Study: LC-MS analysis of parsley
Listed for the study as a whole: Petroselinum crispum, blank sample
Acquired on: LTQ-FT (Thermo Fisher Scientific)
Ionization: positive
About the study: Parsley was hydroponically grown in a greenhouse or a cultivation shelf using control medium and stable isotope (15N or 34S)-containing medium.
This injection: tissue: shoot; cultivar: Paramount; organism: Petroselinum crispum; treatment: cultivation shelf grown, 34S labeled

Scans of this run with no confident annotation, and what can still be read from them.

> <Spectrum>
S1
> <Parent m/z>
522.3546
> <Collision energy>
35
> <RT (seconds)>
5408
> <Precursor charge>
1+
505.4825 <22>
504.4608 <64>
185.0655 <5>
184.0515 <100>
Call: Best ion formula, uncertain: C26H53NO7P+. A better scan would help confirm this. Confidence 0.83.

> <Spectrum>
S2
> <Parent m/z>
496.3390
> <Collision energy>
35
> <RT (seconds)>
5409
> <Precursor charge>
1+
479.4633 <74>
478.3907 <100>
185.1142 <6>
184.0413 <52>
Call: Best ion formula, uncertain: C24H51NO7P+. A better scan would help confirm this. Much of the strong signal is not assigned to this ion.

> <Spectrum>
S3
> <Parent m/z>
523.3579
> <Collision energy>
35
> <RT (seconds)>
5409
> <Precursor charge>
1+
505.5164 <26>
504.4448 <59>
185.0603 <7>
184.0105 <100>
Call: Best ion formula, uncertain: C26H53NO7P+. The selected precursor is its M+1 isotope peak.

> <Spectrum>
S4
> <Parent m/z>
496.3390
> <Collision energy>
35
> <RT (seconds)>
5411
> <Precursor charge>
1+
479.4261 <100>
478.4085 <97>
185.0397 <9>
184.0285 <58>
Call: Best ion formula, uncertain: C24H51NO7P+. A better scan would help confirm this. Much of the strong signal is not assigned to this ion.

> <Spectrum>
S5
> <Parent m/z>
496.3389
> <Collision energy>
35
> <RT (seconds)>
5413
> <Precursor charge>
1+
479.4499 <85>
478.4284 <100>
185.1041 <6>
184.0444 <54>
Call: Best ion formula, uncertain: C24H51NO7P+. A better scan would help confirm this. Much of the strong signal is not assigned to this ion.

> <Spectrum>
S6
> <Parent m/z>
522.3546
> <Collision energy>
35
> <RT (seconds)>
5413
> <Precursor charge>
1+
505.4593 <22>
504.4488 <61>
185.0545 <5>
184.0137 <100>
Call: Best ion formula, uncertain: C26H53NO7P+. A better scan would help confirm this. Confidence 0.71.

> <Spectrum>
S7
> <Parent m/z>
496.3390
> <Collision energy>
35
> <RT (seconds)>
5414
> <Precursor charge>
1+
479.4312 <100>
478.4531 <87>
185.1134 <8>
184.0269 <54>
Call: Best ion formula, uncertain: C24H51NO7P+. A better scan would help confirm this. Much of the strong signal is not assigned to this ion.

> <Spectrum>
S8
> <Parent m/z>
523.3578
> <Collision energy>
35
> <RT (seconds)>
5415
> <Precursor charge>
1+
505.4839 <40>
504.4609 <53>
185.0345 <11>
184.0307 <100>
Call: Best ion formula, uncertain: C26H53NO7P+. The selected precursor is its M+1 isotope peak.

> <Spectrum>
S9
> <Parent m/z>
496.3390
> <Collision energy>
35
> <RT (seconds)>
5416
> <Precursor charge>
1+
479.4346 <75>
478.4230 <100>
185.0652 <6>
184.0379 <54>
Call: Best ion formula, uncertain: C24H51NO7P+. A better scan would help confirm this. Much of the strong signal is not assigned to this ion.

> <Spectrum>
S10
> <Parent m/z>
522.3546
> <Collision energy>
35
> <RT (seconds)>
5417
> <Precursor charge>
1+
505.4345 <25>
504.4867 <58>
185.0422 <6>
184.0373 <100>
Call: Best ion formula, uncertain: C26H53NO7P+. Likely class: Glycerophospholipids. Confidence 0.72.

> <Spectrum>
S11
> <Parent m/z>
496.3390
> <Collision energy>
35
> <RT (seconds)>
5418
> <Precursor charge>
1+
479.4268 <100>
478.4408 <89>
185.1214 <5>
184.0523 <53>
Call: Best ion formula, uncertain: C24H51NO7P+. A better scan would help confirm this. Much of the strong signal is not assigned to this ion.

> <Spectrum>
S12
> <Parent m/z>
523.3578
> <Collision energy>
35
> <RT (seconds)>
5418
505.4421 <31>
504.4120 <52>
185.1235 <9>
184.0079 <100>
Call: Best ion formula, uncertain: C26H53NO7P+. The selected precursor is its M+1 isotope peak.

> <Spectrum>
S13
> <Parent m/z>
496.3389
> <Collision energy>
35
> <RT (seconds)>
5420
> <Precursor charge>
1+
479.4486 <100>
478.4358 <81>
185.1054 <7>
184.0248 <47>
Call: Best ion formula, uncertain: C24H51NO7P+. A better scan would help confirm this. Much of the strong signal is not assigned to this ion.

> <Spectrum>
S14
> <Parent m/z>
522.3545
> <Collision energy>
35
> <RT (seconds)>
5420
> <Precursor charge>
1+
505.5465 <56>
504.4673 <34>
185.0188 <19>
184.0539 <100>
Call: Best ion formula, uncertain: C26H53NO7P+. A better scan would help confirm this. Much of the strong signal is not assigned to this ion.

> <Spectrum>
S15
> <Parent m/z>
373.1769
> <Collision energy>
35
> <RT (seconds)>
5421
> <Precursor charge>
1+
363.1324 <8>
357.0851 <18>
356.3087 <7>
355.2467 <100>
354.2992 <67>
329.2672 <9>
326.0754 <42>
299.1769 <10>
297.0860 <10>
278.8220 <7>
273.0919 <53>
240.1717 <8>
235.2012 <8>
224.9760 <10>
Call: Losses from the precursor: C2H2O3 to 299.1769. Best ion formula, uncertain: C20H30KO4+. Another ion of the same compound would help confirm this. Much of the strong signal is not assigned to this ion.

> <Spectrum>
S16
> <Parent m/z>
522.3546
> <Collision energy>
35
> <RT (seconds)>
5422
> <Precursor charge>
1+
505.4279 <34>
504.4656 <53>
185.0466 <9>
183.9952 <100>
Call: Best ion formula, uncertain: C26H53NO7P+. A better scan would help confirm this.

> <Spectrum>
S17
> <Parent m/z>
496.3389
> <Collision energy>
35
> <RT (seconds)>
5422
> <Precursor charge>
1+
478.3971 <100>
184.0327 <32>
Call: Best ion formula, uncertain: C24H51NO7P+. A better scan would help confirm this. Much of the strong signal is not assigned to this ion.

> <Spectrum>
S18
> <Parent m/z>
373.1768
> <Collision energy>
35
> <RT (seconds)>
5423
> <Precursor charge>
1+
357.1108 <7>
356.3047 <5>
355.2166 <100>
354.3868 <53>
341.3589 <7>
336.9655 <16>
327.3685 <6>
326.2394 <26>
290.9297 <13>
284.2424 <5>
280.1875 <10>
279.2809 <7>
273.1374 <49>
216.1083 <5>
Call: Best ion formula, uncertain: C20H30KO4+. Another ion of the same compound would help confirm this. Much of the strong signal is not assigned to this ion.

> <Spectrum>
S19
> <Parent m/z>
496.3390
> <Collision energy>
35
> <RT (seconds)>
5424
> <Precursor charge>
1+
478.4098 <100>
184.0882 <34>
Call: Best ion formula, uncertain: C24H51NO7P+. Much of the strong signal is not assigned to this ion.

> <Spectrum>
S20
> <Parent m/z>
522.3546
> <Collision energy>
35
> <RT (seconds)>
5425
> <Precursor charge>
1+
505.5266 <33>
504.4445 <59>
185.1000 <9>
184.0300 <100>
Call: Best ion formula, uncertain: C26H53NO7P+. A better scan would help confirm this.

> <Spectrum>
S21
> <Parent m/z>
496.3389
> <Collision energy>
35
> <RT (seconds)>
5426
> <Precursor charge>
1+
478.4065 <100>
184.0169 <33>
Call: Best ion formula, uncertain: C24H51NO7P+. A better scan would help confirm this. Much of the strong signal is not assigned to this ion.

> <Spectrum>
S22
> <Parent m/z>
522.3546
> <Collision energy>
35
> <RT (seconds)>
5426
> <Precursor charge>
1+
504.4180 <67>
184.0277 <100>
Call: Best ion formula, uncertain: C26H53NO7P+. A better scan would help confirm this. Confidence 0.80.

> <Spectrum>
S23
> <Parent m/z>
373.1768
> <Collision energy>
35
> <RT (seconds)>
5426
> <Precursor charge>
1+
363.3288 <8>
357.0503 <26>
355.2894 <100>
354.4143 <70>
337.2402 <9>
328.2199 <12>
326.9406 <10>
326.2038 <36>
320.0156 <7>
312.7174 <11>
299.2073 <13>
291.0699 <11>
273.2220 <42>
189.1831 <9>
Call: Best ion formula, uncertain: C20H30KO4+. Another ion of the same compound would help confirm this. Much of the strong signal is not assigned to this ion.

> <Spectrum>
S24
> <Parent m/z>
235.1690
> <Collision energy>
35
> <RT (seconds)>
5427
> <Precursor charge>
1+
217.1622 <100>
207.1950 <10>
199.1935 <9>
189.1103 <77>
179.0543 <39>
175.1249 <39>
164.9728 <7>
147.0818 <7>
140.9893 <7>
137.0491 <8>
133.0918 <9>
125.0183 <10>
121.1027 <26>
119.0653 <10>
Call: Best ion formula, uncertain: C15H23O2+. Much of the strong signal is not assigned to this ion.

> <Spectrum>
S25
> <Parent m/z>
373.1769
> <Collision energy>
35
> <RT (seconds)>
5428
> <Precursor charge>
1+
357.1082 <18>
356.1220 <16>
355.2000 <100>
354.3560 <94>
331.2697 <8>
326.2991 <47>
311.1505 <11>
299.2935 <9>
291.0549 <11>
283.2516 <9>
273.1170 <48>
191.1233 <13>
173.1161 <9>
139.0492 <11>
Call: Best ion formula, uncertain: C20H30KO4+. Another ion of the same compound would help confirm this. Much of the strong signal is not assigned to this ion.

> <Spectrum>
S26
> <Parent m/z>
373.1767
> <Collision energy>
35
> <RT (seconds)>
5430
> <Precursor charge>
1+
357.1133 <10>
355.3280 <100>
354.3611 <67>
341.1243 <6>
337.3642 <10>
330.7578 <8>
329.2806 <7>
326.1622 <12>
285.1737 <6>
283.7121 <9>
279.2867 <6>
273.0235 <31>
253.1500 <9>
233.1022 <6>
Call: Best ion formula, uncertain: C20H30KO4+. Another ion of the same compound would help confirm this. Much of the strong signal is not assigned to this ion.

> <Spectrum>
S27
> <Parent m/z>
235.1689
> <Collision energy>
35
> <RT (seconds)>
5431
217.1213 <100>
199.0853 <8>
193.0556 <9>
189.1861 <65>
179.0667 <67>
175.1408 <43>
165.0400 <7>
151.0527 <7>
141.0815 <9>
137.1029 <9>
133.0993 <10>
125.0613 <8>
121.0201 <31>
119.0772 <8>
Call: Best ion formula, uncertain: C15H23O2+. This spectrum alone may not be enough to confirm it. Much of the strong signal is not assigned to this ion.

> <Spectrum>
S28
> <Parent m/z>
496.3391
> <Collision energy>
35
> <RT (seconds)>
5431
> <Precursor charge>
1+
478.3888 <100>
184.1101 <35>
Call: Best ion formula, uncertain: C24H51NO7P+. Much of the strong signal is not assigned to this ion.

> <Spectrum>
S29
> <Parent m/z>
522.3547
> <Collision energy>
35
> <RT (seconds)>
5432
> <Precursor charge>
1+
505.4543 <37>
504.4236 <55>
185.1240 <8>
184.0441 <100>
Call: Best ion formula, uncertain: C26H53NO7P+. Confidence 0.79.
